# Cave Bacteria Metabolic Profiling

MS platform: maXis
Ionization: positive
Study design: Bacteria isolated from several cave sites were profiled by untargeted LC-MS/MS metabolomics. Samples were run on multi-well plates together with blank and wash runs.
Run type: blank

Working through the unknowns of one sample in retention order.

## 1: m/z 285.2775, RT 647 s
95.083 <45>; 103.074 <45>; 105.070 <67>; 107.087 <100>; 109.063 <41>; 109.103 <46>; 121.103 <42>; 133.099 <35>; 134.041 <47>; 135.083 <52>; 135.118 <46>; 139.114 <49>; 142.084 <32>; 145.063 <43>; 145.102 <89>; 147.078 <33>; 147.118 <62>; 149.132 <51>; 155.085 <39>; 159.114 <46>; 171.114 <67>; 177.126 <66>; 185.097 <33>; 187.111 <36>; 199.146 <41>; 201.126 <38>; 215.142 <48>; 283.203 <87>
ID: Best ion formula, uncertain: C18H37O2+. Much of the strong signal is not assigned to this ion.

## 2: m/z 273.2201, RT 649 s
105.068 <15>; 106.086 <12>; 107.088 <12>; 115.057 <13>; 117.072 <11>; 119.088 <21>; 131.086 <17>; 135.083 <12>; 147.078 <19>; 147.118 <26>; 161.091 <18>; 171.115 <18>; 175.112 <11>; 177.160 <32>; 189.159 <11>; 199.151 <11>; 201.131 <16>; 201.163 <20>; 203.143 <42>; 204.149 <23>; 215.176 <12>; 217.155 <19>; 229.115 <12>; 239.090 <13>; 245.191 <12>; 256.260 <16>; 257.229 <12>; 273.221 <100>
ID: Best ion formula, uncertain: C19H29O+.

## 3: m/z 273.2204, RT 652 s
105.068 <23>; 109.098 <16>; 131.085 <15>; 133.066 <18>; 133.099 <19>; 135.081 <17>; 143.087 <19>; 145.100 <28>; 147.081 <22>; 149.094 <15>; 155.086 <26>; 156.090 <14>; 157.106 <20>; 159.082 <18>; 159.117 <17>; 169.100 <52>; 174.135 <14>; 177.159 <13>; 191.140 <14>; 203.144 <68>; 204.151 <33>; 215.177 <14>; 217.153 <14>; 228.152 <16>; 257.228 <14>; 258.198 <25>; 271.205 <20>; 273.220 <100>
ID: Best ion formula, uncertain: C19H29O+.

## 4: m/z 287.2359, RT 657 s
93.066 <10>; 107.087 <16> (C8H11+); 109.101 <14> (C8H13+); 119.086 <16> (C9H11+); 121.102 <19> (C9H13+); 129.067 <10>; 133.100 <19> (C10H13+); 135.080 <12> (C9H11O+); 135.116 <13> (C10H15+); 143.085 <10> (C11H11+); 145.098 <11>; 147.117 <26> (C11H15+); 157.101 <16> (C12H13+); 159.077 <13>; 159.117 <13> (C12H15+); 161.096 <15> (C11H13O+); 161.131 <15> (C12H17+); 163.110 <12>; 171.115 <22> (C13H15+); 185.132 <12> (C14H17+); 199.146 <18>; 203.144 <12> (C14H19O+); 213.163 <20> (C16H21+); 231.175 <14> (C16H23O+); 244.181 <11>; 269.226 <19> (C20H29+); 285.220 <46>; 287.235 <100> (C20H31O+ (precursor))
ID: Ion formula C20H31O+; adduct and structure open. Estimated probability 1.00.

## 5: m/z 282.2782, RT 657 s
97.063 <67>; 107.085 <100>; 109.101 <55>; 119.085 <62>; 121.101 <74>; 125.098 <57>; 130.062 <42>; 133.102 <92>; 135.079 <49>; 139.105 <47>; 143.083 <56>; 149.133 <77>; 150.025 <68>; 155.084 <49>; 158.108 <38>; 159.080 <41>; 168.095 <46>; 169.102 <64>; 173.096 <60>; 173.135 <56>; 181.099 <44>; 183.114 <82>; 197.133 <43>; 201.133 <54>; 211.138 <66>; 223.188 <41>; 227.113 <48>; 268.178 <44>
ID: Best ion formula, uncertain: C18H36NO+. This scan alone may not settle the call. Much of the strong signal is not assigned to this ion.

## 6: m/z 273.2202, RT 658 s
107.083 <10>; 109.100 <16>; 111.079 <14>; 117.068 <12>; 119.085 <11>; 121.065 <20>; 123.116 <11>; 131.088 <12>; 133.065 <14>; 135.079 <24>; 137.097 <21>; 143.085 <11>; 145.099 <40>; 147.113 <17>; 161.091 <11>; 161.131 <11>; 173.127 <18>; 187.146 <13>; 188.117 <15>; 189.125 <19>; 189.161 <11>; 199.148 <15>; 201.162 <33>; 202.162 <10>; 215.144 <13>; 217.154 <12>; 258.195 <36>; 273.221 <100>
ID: Best ion formula, uncertain: C19H29O+.

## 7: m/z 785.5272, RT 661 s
115.034 <4>; 125.127 <5>; 135.116 <4>; 155.142 <5> (C10H19O+); 162.907 <5>; 184.070 <6>; 195.002 <100> (C3H9NaO6P+); 196.008 <5>; 197.005 <8>; 279.228 <4> (C16H32NaO2+); 334.996 <4>; 345.179 <4>; 356.940 <4>; 393.306 <4>; 395.248 <4>; 401.090 <5>; 433.350 <5> (C24H49O6+); 475.313 <6> (C23H49NaO6P+); 526.337 <5>; 529.294 <5>; 547.304 <4>; 565.061 <4>; 591.531 <17>; 592.541 <14>; 595.594 <5>; 613.510 <6>; 617.545 <7>; 785.527 <17> (C41H79NaO10P+ (precursor))
ID: Best ion formula, uncertain: C41H79NaO10P+.

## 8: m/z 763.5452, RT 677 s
111.118 <13> (C8H15+); 113.100 <8>; 123.120 <11>; 135.128 <9>; 165.162 <8>; 167.146 <8>; 187.122 <7>; 200.036 <7>; 211.147 <7>; 214.150 <7>; 239.239 <19> (C16H31O+); 250.963 <8>; 266.250 <7>; 284.130 <9>; 313.276 <13> (C19H37O3+); 327.289 <9> (C20H39O3+); 335.299 <7>; 353.306 <8> (C22H41O3+); 399.151 <7>; 404.746 <12>; 445.321 <8> (C24H45O7+); 520.740 <7>; 577.523 <8> (C37H69O4+); 591.532 <100>; 592.532 <43>; 592.902 <7>; 593.539 <22>; 605.059 <7>
ID: Best ion formula, uncertain: C41H80O10P+.

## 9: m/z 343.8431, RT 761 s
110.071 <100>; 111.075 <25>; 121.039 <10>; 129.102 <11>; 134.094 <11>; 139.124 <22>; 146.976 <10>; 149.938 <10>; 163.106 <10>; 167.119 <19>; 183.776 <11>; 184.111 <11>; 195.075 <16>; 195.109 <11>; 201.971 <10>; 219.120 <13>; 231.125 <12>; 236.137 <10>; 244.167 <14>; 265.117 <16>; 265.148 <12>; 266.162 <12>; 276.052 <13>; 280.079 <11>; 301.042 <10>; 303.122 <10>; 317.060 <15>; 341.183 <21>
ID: Small ions: 139.124 C8H15N2+. No formula scored well. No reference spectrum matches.

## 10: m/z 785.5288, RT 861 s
176.985 <9>; 193.041 <8>; 195.001 <100>; 196.008 <15>; 197.033 <8> (C7H11NaO3P+); 232.046 <10>; 233.119 <8> (C14H17O3+); 267.191 <10> (C14H28NaO3+); 285.263 <12>; 301.170 <9>; 324.794 <9>; 339.124 <10>; 343.225 <10>; 369.792 <9>; 371.189 <9>; 374.105 <9>; 384.893 <10>; 385.372 <11> (C24H49O3+); 479.662 <9>; 516.078 <9>; 558.452 <10>; 571.026 <9>; 591.530 <17>; 592.538 <17>; 613.519 <13>; 644.006 <9>; 663.242 <10>; 785.526 <13> (C41H79NaO10P+ (precursor))
ID: Best ion formula, uncertain: C41H79NaO10P+.

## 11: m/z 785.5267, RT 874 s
109.101 <6>; 156.186 <8>; 158.961 <6>; 177.112 <6>; 184.886 <6>; 186.891 <5>; 195.003 <100> (C3H9NaO6P+); 196.004 <7>; 235.090 <5>; 301.134 <15>; 302.151 <10>; 303.150 <7>; 315.191 <9>; 316.186 <5>; 324.214 <6>; 328.076 <6>; 337.161 <6>; 343.217 <6>; 345.231 <11>; 346.203 <6>; 359.054 <6>; 365.273 <7> (C22H37O4+); 432.019 <6>; 465.995 <5>; 591.525 <26>; 592.525 <9>; 614.528 <8>; 785.526 <18> (C41H79NaO10P+ (precursor))
ID: Best ion formula, uncertain: C41H79NaO10P+. Estimated probability 0.64.

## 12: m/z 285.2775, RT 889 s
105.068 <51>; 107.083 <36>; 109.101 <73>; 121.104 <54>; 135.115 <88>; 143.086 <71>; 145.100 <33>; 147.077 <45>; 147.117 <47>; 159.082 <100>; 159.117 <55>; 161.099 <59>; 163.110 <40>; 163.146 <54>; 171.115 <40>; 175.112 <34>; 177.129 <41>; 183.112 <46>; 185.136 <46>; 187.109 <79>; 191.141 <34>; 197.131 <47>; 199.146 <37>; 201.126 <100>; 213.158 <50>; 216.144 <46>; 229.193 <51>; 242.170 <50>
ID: Best ion formula, uncertain: C18H37O2+. This scan alone may not settle the call.

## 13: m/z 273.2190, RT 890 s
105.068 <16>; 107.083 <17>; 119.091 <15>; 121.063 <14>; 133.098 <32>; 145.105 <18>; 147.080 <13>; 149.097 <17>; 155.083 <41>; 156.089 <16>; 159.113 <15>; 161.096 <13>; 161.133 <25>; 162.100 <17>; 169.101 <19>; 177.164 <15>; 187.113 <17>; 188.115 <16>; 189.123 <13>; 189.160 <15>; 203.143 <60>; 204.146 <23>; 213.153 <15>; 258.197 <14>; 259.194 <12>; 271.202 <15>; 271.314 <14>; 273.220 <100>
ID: Ion formula C19H29O+; adduct and structure open. This scan alone may not settle the call. Much of the strong signal is not assigned to this ion.

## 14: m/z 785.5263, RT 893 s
123.115 <6>; 176.990 <5>; 195.003 <100> (C3H9NaO6P+); 196.006 <9>; 197.008 <6>; 591.535 <10>; 613.516 <6>; 617.546 <5>; 785.524 <14> (C41H79NaO10P+ (precursor))
ID: C41H79NaO10P+; most likely C41H79O10P as [M+Na]+. No structure assigned. Estimated probability 0.74.

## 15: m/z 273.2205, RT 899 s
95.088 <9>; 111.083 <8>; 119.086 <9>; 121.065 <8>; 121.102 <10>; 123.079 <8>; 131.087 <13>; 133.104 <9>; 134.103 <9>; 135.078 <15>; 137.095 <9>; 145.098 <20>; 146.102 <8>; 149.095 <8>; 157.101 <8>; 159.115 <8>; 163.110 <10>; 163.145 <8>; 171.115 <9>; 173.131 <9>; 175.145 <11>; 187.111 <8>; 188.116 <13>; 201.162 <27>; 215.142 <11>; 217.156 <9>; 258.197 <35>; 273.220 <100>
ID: Best ion formula, uncertain: C19H29O+.

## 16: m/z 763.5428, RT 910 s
97.101 <7> (C7H13+); 107.081 <6>; 111.114 <7>; 121.099 <11> (C9H13+); 135.116 <8> (C10H15+); 163.152 <6>; 165.157 <7>; 177.160 <6>; 184.885 <6>; 203.262 <7>; 230.985 <7>; 239.238 <17> (C16H31O+); 240.242 <7>; 279.267 <9> (C19H35O+); 298.160 <8>; 313.276 <21> (C19H37O3+); 335.296 <7> (C22H39O2+); 353.298 <13>; 363.956 <6>; 367.129 <6>; 407.137 <8>; 416.791 <6>; 446.710 <7>; 482.094 <6>; 591.536 <100> (C38H71O4+); 592.532 <47>; 593.535 <12>; 594.555 <8>
ID: Best ion formula, uncertain: C41H80O10P+.

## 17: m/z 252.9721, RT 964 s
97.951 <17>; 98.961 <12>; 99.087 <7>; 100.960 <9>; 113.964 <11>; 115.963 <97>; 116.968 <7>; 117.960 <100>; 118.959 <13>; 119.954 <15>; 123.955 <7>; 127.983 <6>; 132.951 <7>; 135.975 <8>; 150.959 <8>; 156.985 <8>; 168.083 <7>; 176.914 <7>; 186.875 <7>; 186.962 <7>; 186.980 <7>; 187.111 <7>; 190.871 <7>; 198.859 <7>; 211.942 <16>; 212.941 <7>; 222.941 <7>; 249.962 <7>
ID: Likely inorganic or metal-containing ion. This scan alone may not settle the call. Estimated probability 0.77.

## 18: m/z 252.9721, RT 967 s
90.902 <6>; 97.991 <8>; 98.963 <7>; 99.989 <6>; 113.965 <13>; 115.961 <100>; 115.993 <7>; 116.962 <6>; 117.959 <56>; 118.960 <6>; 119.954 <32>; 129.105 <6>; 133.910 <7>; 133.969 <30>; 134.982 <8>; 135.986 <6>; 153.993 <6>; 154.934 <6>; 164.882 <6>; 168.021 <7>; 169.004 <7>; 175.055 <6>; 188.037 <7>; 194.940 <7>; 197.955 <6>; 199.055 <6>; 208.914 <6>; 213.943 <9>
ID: Likely inorganic or metal-containing ion. This scan alone may not settle the call. Estimated probability 0.77.

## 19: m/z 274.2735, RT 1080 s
54.065 <1>; 82.069 <1>; 102.092 <4> (C5H12NO+); 103.096 <1>; 106.087 <7> (C4H12NO2+); 107.076 <1>; 113.964 <2>; 150.091 <1>; 160.081 <1>; 169.035 <1>; 172.119 <1>; 174.130 <1>; 176.151 <2>; 193.086 <1>; 198.218 <1>; 199.224 <1>; 212.240 <1>; 215.178 <1>; 228.236 <2>; 230.245 <5>; 231.252 <3>; 241.160 <1>; 256.262 <21> (C16H34NO+); 256.305 <1>; 257.265 <4>; 259.838 <1>; 267.097 <1>; 274.273 <100> (C16H36NO2+ (precursor))
ID: C16H36NO2+; most likely C16H35NO2 as [M+H]+. No structure assigned. Estimated probability 0.73.
Candidates, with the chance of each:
- Palmitic acid, CCCCCCCCCCCCCCCC(=O)O as [M+NH4]+, p=0.09
- Lauryldiethanolamine, CCCCCCCCCCCCN(CCO)CCO as [M+H]+, p=0.03
- other, p=0.88
